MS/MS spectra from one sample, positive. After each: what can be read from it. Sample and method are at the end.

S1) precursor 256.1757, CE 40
ABUNDANT, above 33% of base peak: 89.060 [C4H9O2+]. LESS ABUNDANT, 8-33%: 84.045 133.086 [C6H13O3+] 241.027. LOW ABUNDANCE, below 8%: 56.965 57.070 [C4H9+] 70.065 81.070 [C6H9+] 84.081 85.065 85.084 88.076 96.081 102.091 109.065 137.059 144.981 151.039 162.992 192.981 193.072 194.080 197.049 208.954 210.992 215.059 221.985 223.016.
Call: [M+NH4]+ of C10H22O6; a weak lead is pentaethylene glycol, OCCOCCOCCOCCOCCO or something close to it. Confidence 0.60.
Structure candidates for C10H22O6 [M+NH4]+, most likely first: pentaethylene glycol, OCCOCCOCCOCCOCCO: 29% | none of these: 71%

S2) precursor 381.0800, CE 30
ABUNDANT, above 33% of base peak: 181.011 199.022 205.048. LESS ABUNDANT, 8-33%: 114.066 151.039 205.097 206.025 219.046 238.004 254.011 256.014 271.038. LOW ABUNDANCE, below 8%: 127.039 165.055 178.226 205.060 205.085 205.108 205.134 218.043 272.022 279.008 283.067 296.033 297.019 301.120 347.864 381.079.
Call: Mass differences fit C6H8O6 to 205.048. Fragments with one fitting formula: 114.066 C4H8N3O+.

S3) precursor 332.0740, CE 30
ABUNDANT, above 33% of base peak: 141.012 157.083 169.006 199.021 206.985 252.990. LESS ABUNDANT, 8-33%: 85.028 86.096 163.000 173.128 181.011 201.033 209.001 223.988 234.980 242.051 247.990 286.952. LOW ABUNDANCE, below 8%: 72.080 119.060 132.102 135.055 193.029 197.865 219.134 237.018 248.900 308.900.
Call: The ion is C14H15NNaO7+. A better scan would help confirm this. Much of the strong signal is not assigned to this ion.

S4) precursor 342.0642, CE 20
ABUNDANT, above 33% of base peak: 184.043 [C8H10NO2S+]. LESS ABUNDANT, 8-33%: 166.087 [C9H12NO2+]. LOW ABUNDANCE, below 8%: 114.066 142.032 282.029 300.039 324.051 342.062 [precursor].
Call: Best ion formula, uncertain: C14H16NO7S+. Confidence 0.82.

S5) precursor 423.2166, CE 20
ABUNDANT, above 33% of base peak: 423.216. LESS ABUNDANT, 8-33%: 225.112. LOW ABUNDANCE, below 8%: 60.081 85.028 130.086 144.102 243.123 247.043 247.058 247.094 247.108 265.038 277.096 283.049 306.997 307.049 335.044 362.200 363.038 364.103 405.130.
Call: Fragments with one fitting formula: 144.102 C7H14NO2+, 130.086 C6H12NO2+, 85.028 C4H5O2+, 60.081 C3H10N+.

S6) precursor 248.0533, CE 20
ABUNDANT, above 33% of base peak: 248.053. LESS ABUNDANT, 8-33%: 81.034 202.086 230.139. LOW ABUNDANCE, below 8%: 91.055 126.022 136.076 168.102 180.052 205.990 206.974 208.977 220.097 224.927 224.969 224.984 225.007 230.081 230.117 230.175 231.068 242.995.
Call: Fragments with one fitting formula: 136.076 C8H10NO+, 81.034 C5H5O+.

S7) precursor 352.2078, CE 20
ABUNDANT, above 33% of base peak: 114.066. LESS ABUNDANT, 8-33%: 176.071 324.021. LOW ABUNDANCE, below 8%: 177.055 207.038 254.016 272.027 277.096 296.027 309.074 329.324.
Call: Fragments with one fitting formula: 114.066 C4H8N3O+. Candidate ion formulas, none certain: C14H30N3O7+ (score 0.13, explains 47%).

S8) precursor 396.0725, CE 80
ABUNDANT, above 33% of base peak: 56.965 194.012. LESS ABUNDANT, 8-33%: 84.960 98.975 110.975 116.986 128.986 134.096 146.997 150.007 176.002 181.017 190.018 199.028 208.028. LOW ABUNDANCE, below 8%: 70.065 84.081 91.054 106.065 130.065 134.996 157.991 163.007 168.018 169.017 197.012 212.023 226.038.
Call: Fragments with one fitting formula: 134.096 C9H12N+, 84.081 C5H10N+, 70.065 C4H8N+.

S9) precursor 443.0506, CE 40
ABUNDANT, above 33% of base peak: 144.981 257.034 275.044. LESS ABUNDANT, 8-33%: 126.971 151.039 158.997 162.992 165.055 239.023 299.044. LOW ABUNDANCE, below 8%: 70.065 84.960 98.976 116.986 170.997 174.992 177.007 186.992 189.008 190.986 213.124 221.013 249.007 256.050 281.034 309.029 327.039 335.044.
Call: Reads as metal adduct ion. Confidence 0.76.

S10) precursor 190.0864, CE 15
ABUNDANT, above 33% of base peak: 81.034 [C5H5O+] 190.087 [precursor]. LESS ABUNDANT, 8-33%: 131.053. LOW ABUNDANCE, below 8%: 83.086 84.045 [C4H6NO+] 101.071 102.021 102.055 111.026 126.091 130.050 130.065 138.986 148.985 157.057 162.055 [C9H8NO2+ (loss of C2H4)] 162.092 [C10H12NO+ (loss of CO)] 166.062 166.981 167.977 170.047 172.006 172.097 179.052 185.012.
Call: Best ion formula, uncertain: C11H12NO2+. Confidence 0.80.

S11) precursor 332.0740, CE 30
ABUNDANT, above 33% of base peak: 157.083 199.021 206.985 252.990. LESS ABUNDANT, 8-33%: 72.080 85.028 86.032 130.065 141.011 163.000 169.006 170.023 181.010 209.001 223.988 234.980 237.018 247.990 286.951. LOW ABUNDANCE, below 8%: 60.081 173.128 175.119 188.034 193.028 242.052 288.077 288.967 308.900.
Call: The ion is C14H15NNaO7+. A better scan would help confirm this.

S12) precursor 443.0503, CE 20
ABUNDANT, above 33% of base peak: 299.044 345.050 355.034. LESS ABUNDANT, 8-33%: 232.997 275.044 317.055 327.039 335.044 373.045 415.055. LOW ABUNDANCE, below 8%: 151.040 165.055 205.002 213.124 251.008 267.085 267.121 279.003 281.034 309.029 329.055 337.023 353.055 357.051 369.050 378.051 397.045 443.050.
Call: Reads as metal adduct ion. A better scan would help confirm this. Confidence 0.74.

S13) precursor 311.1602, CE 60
ABUNDANT, above 33% of base peak: 84.081 [C5H10N+] 125.047 [C6H7NO2+•] 140.071 [C7H10NO2+]. LESS ABUNDANT, 8-33%: 67.054 [C5H7+]. LOW ABUNDANCE, below 8%: 56.049 [C3H6N+] 56.965 60.044 [C2H6NO+] 68.049 69.070 [C5H9+] 74.024 82.065 85.028 85.065 [C5H9O+] 86.097 [C5H12N+] 90.948 95.049 96.044 130.086 145.990 153.000 155.015 157.006 157.990 172.005 180.102 224.128 226.016 229.032.
Call: Ion C15H23N2O5+, likely [M+H]+ of C15H22N2O5; structure open. Confidence 0.89.
Structure candidates for C15H22N2O5 [M+H]+, most likely first: COc1c(C)n(CCCCC(NC(C)=O)C(=O)O)ccc1=O (in silico): 10% | COc1cn(CCCCC(NC(C)=O)C(=O)O)c(C)cc1=O (in silico): 3% | none of these: 87%

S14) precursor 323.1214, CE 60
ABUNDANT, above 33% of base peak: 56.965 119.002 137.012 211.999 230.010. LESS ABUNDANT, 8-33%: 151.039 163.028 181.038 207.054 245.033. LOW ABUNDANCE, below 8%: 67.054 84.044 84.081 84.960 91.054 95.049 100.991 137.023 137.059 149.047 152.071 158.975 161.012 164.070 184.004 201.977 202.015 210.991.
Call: Reads as calcium adduct ion (CaC7H24N4O6Na+). Confidence 0.52.

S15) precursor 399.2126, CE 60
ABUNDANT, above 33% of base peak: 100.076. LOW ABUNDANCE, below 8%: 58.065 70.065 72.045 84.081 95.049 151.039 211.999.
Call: Fragments with one fitting formula: 100.076 C5H10NO+. Candidate ion formulas, none certain: C19H31N2O7+ (score 0.43, explains 85%).

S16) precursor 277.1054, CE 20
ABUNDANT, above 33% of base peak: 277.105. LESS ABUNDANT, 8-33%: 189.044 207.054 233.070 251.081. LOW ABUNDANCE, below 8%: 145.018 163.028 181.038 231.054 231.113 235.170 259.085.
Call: The ion is C10H22KO6+. Another ion of the same compound would help confirm this.

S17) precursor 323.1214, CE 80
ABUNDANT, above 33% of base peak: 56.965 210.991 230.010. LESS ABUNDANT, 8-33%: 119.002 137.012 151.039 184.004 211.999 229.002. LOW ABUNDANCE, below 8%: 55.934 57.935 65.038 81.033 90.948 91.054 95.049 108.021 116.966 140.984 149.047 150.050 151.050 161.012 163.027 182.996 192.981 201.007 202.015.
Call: The ion is C13H20N2NaO6+. A better scan would help confirm this. Much of the strong signal is not assigned to this ion.

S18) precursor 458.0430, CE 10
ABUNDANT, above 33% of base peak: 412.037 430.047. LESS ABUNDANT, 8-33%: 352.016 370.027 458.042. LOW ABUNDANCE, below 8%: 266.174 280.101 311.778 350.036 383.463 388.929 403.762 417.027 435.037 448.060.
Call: Mass differences fit CO to 430.047, CH2O2 to 412.037. Candidate ion formulas, none certain: C25H13ClNO6+ (score 0.09, explains 53%).

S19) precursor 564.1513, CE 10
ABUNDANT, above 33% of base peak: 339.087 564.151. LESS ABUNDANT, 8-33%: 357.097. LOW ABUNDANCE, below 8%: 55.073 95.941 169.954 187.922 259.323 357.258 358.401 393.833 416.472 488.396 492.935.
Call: Candidate ion formulas, none certain: C29H26NO11+ (score 0.43, explains 42%).

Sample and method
Source given for the study: Homo sapiens
Dataset: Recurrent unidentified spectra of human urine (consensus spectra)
